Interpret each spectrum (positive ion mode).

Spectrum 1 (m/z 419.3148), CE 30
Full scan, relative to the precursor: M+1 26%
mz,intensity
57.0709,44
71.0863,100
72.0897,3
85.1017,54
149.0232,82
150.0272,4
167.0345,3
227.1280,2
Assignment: Fragments with one fitting formula: 85.1017 C6H13+, 71.0863 C5H11+. No confident formula. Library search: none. Observed at 756 s.

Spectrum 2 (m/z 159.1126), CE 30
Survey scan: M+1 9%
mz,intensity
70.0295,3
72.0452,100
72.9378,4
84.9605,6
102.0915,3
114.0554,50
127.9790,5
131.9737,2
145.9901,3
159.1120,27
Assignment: Tentatively N,N-dimethylmorpholine-4-carboxamide, CN(C)C(=O)N1CCOCC1 (C7H14N2O2, [M+H]+). Confidence 0.55. Observed at 756 s.
Fragment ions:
  159.1120 C7H15N2O2+ (precursor)
  114.0554 C5H8NO2+ (C2H7N lost)
  72.0452 C3H6NO+ (C4H9NO lost)
Candidates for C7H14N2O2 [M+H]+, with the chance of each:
  N,N-dimethylmorpholine-4-carboxamide, CN(C)C(=O)N1CCOCC1 0.55
  none of these 0.45

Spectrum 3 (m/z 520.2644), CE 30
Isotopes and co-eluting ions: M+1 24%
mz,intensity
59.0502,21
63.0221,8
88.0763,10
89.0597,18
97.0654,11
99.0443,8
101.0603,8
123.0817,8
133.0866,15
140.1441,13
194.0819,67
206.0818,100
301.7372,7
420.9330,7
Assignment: Fragments with one fitting formula: 140.1441 C9H18N+, 133.0866 C6H13O3+, 101.0603 C5H9O2+, 99.0443 C5H7O2+, 97.0654 C6H9O+, 89.0597 C4H9O2+, 88.0763 C4H10NO+. Often a marker: 133.0866 (polyethylene glycol unit), 89.0597 (polyethylene glycol unit); isomers are possible. Ranked ion formulas (unconfirmed): C26H38N3O8+, score 0.35; C24H43NO9P+, score 0.15. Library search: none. Observed at 757 s.

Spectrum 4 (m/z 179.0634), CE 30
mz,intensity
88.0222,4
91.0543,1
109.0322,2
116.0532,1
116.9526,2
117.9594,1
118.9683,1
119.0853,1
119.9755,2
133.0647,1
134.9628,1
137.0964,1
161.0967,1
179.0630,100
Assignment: Fragments with one fitting formula: 91.0543 C7H7+. Often a marker: 91.0543 (benzyl or tropylium); isomers are possible. No confident formula. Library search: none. Observed at 757 s.

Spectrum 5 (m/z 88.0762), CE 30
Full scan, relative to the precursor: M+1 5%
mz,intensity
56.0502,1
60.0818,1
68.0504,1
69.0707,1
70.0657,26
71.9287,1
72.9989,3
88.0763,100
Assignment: The ion is C4H10NO+. Confidence 0.92. Observed at 758 s.
Fragment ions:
  88.0763 C4H10NO+ (precursor)
  70.0657 C4H8N+ (H2O lost)
  56.0502 C3H6N+ (CH4O lost)
Candidates, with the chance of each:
  Diethanolamine, OCCNCCO as [M+H-H2O]+ 0.28
  1,2-dimethylaziridin-2-ol, CN1CC1(C)O as [M+H]+ 0.05
  2-(1-Aziridinyl)ethanol, OCCN1CC1 as [M+H]+ 0.04
  none of these 0.63

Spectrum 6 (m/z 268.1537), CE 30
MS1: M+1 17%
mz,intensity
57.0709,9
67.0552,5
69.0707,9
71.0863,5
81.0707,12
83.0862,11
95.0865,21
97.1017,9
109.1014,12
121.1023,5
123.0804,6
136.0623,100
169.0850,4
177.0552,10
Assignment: Best ion formula, uncertain: C14H22NO4+. Some main peaks are unassigned, so the spectrum may be mixed. Observed at 758 s.

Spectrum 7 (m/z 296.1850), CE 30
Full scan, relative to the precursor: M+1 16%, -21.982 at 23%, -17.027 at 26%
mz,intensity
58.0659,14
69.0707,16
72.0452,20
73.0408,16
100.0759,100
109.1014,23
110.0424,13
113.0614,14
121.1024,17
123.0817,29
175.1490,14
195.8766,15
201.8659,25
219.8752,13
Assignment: Best ion formula, uncertain: C16H26NO4+. Confidence 0.88. Observed at 758 s.
Fragment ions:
  175.1490 C13H19+ (C3H7NO4 lost)
  123.0817 C8H11O+ (C8H15NO3 lost)
  121.1024 C9H13+ (C7H13NO4 lost)
  109.1014 C8H13+ (C8H13NO4 lost)
  100.0759 C5H10NO+ (C11H16O3 lost)
  72.0452 C3H6NO+
  69.0707 C5H9+
  58.0659 C3H8N+

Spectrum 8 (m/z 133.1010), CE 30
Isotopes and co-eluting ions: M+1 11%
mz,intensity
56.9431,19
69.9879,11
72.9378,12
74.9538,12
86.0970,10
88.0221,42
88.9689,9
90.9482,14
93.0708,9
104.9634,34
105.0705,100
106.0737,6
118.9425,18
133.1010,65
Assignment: Neutral losses: C2H4 to 105.0705. Fragments with one fitting formula: 105.0705 C8H9+, 93.0708 C7H9+. No confident formula. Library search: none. Observed at 758 s.

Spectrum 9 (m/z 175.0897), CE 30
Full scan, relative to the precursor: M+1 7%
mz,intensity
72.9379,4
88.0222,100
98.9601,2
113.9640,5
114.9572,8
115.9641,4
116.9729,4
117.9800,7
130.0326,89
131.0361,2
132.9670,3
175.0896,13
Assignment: C7H15N2OS+; most likely C7H14N2OS as [M+H]+. No structure assigned. Confidence 0.89. Observed at 759 s.
Fragment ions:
  175.0896 C7H15N2OS+ (precursor)
  130.0326 C5H8NOS+ (C2H7N lost)
  88.0222 C3H6NS+ (C4H9NO lost)
Candidates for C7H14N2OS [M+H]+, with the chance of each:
  N,N-dimethylmorpholine-4-carbothioamide, CN(C)C(=S)N1CCOCC1 0.37
  none of these 0.63

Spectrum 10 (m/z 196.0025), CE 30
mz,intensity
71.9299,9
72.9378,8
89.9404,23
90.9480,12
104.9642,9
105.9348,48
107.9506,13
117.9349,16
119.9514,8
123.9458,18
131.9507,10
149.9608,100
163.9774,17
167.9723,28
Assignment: Likely inorganic or metal-containing ion. Confidence 0.80. Observed at 759 s.

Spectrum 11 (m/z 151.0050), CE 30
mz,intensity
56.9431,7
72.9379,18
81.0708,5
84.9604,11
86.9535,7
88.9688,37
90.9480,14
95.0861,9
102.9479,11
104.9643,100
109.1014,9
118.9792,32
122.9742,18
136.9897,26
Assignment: Likely inorganic or metal-containing ion. Confidence 0.80. Observed at 759 s.

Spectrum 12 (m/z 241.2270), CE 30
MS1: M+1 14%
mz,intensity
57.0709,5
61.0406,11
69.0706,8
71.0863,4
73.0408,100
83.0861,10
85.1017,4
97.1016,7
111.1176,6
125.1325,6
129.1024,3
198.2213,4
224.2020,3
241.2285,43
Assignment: C14H29N2O+; most likely C14H28N2O as [M+H]+. No structure assigned. Confidence 0.89. Observed at 760 s.
Fragment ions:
  241.2285 C14H29N2O+ (precursor)
  125.1325 C9H17+ (C5H12N2O lost)
  111.1176 C8H15+ (C6H14N2O lost)
  97.1016 C7H13+ (C7H16N2O lost)
  83.0861 C6H11+ (C8H18N2O lost)
  73.0408 C2H5N2O+ (C12H24 lost)
  69.0706 C5H9+ (C9H20N2O lost)
  57.0709 C4H9+ (C10H20N2O lost)
Candidates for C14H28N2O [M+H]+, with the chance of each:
  4-undecylimidazolidin-2-one, CCCCCCCCCCCC1CNC(=O)N1 0.08
  5,5-dipentyl-1,3-diazinan-2-one, CCCCCC1(CCCCC)CNC(=O)NC1 0.07
  4,5,6-tri(propan-2-yl)-1,3-diazepan-2-one, CC(C)C1CNC(=O)NC(C(C)C)C1C(C)C 0.04
  CCCCCC1(CCCCC)CCNC(=O)N1 (in silico) 0.03
  none of these 0.78

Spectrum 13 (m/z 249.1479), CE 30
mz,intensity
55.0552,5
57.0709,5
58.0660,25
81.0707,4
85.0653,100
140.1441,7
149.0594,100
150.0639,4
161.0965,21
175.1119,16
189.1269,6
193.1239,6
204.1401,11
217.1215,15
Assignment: The ion is C15H21O3+. This scan alone may not settle the call. Confidence 0.98. Observed at 760 s.
Fragment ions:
  193.1239 C12H17O2+ (C3H4O lost)
  175.1119 C12H15O+ (C3H6O2 lost)
  161.0965 C11H13O+ (C4H8O2 lost)
  149.0594 C9H9O2+ (C6H12O lost)
  85.0653 C5H9O+ (C10H12O2 lost)
  57.0709 C4H9+ (C11H12O3 lost)
  55.0552 C4H7+ (C11H14O3 lost)
Candidates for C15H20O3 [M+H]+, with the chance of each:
  1-(4-ethoxyphenyl)-2-(1-methoxycyclobutyl)ethanone, CCOc1ccc(C(=O)CC2(OC)CCC2)cc1 0.07
  1-(4-ethoxyphenyl)-2-(oxan-2-yl)ethanone, CCOc1ccc(C(=O)CC2CCCCO2)cc1 0.05
  none of these 0.88

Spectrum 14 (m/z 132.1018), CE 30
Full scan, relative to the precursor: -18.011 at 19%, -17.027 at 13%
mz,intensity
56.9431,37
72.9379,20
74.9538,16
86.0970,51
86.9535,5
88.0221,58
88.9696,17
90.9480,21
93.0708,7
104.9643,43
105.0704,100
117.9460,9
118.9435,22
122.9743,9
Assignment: The ion is C6H14NO2+. Some main peaks are unassigned, so the spectrum may be mixed. Observed at 760 s.

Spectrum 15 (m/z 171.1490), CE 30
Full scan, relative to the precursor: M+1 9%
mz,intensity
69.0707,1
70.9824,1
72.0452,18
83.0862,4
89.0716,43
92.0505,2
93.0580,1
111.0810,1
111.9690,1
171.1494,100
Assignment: Tentatively 3-Cyclohexyl-1,1-dimethylurea, CN(C)C(=O)NC1CCCCC1 (C9H18N2O, [M+H]+). Confidence 0.66. Observed at 761 s.
Fragment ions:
  171.1494 C9H19N2O+ (precursor)
  92.0505 C6H6N+ (C3H13NO lost)
  89.0716 C3H9N2O+ (C6H10 lost)
  83.0862 C6H11+ (C3H8N2O lost)
  72.0452 C3H6NO+ (C6H13N lost)
Candidates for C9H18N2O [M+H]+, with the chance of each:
  3-Cyclohexyl-1,1-dimethylurea, CN(C)C(=O)NC1CCCCC1 0.66
  none of these 0.34

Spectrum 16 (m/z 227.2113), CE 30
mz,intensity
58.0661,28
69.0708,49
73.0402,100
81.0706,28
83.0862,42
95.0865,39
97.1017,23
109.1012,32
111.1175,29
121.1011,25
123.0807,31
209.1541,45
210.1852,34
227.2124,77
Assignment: C13H27N2O+; most likely C13H26N2O as [M+H]+. No structure assigned. Confidence 0.87. Observed at 761 s.
Fragment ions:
  227.2124 C13H27N2O+ (precursor)
  210.1852 C13H24NO+ (NH3 lost)
  123.0807 C8H11O+ (C5H16N2 lost)
  121.1011 C9H13+ (C4H14N2O lost)
  111.1175 C8H15+ (C5H12N2O lost)
  109.1012 C8H13+ (C5H14N2O lost)
  97.1017 C7H13+ (C6H14N2O lost)
  95.0865 C7H11+ (C6H16N2O lost)
  83.0862 C6H11+ (C7H16N2O lost)
  81.0706 C6H9+ (C7H18N2O lost)
  73.0402 C2H5N2O+ (C11H22 lost)
  69.0708 C5H9+ (C8H18N2O lost)
  58.0661 C3H8N+ (C10H19NO lost)

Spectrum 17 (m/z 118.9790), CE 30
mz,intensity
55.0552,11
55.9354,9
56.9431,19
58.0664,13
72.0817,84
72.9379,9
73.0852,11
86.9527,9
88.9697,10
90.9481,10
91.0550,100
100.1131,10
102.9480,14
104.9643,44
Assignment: Likely inorganic or metal-containing ion. This scan alone may not settle the call. Confidence 0.78. Observed at 761 s.

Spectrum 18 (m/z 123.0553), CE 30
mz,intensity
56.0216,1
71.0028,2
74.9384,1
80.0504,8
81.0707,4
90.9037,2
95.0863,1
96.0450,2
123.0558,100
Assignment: The ion is C6H7N2O+. This scan alone may not settle the call. Observed at 761 s.

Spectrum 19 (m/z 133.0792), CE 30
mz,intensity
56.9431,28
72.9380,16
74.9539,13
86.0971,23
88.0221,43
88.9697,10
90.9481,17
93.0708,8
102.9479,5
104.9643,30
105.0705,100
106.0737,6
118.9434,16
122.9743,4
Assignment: Best ion formula, uncertain: C5H13N2S+. Some main peaks are unassigned, so the spectrum may be mixed. Observed at 762 s.

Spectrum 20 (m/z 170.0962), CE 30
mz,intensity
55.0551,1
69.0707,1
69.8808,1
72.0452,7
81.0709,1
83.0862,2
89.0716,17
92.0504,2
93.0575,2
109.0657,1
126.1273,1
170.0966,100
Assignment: The ion is C12H12N+. Possibly formed in the source. Observed at 763 s.

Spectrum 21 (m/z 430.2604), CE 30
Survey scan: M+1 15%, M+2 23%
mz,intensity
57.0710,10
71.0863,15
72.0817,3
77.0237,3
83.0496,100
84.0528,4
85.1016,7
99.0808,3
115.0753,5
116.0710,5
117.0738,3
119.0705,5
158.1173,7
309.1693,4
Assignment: Fragments with one fitting formula: 116.0710 C5H10NO2+, 85.1016 C6H13+, 83.0496 C5H7O+, 71.0863 C5H11+. Ranked ion formulas (unconfirmed): C22H40NO5S+, score 0.14. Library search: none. Observed at 763 s.

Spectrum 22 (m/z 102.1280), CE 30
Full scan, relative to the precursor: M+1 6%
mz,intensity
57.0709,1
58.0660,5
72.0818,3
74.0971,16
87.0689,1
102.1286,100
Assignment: [M+H]+ of C6H15N, probably Triethylamine, CCN(CC)CC. Class: Organonitrogen compounds. Confidence 0.78. Observed at 763 s.
Fragment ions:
  102.1286 C6H16N+ (precursor)
  74.0971 C4H12N+ (C2H4 lost)
  72.0818 C4H10N+ (C2H6 lost)
  58.0660 C3H8N+ (C3H8 lost)
  57.0709 C4H9+ (C2H7N lost)
Candidates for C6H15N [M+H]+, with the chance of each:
  Triethylamine, CCN(CC)CC 0.78
  none of these 0.22

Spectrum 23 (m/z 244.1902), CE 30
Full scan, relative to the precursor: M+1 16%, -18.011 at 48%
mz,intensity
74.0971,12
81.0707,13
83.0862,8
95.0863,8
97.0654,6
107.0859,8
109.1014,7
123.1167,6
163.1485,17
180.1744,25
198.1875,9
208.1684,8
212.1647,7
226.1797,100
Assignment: C13H26NO3+; most likely C13H25NO3 as [M+H]+. No structure assigned. Observed at 764 s.

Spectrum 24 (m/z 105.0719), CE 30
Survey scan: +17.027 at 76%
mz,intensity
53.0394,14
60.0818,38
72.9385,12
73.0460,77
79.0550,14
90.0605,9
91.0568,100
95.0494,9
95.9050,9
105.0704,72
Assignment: Neutral losses: CH4O to 73.0460. Fragments with one fitting formula: 79.0550 C6H7+. No confident formula. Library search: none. Observed at 764 s.

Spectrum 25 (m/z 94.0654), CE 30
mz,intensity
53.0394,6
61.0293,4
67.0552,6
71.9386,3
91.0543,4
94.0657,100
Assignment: Best ion formula, uncertain: C6H8N+. Confidence 0.90. Observed at 764 s.
Fragment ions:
  94.0657 C6H8N+ (precursor)
  67.0552 C5H7+ (HCN lost)
  53.0394 C4H5+ (C2H3N lost)

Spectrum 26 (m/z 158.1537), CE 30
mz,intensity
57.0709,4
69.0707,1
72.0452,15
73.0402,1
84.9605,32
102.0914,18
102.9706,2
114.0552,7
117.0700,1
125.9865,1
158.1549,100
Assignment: C9H20NO+; most likely C9H19NO as [M+H]+. No structure assigned. Observed at 764 s.

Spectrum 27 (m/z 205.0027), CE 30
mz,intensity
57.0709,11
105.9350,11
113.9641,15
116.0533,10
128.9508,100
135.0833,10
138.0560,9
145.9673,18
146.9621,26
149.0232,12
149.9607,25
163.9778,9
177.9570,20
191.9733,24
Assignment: Likely inorganic or metal-containing ion. Confidence 0.80. Observed at 765 s.

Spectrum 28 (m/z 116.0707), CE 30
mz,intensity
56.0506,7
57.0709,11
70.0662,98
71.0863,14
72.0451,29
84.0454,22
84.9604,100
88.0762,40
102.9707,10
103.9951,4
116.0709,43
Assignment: C5H10NO2+; most likely C5H9NO2 as [M+H]+. No structure assigned. Confidence 0.91. Observed at 765 s.
Fragment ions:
  116.0709 C5H10NO2+ (precursor)
  88.0762 C4H10NO+ (CO lost)
  84.0454 C4H6NO+ (CH4O lost)
  72.0451 C3H6NO+ (C2H4O lost)
  70.0662 C4H8N+ (CH2O2 lost)
  57.0709 C4H9+ (CHNO2 lost)
  56.0506 C3H6N+ (C2H4O2 lost)

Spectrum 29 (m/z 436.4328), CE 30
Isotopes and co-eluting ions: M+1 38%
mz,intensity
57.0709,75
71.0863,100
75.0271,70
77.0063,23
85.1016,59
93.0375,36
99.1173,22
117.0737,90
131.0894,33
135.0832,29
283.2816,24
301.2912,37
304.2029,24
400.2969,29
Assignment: Fragments with one fitting formula: 99.1173 C7H15+, 85.1016 C6H13+, 71.0863 C5H11+. No confident formula. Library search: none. Observed at 766 s.

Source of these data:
Source: Homo sapiens
MS platform: Agilent 6545 QTOF
Material: breast cancer cells
Strain: MDA-MB-231
Genotype: control (empty vector)
Extract: 80% methanol
Run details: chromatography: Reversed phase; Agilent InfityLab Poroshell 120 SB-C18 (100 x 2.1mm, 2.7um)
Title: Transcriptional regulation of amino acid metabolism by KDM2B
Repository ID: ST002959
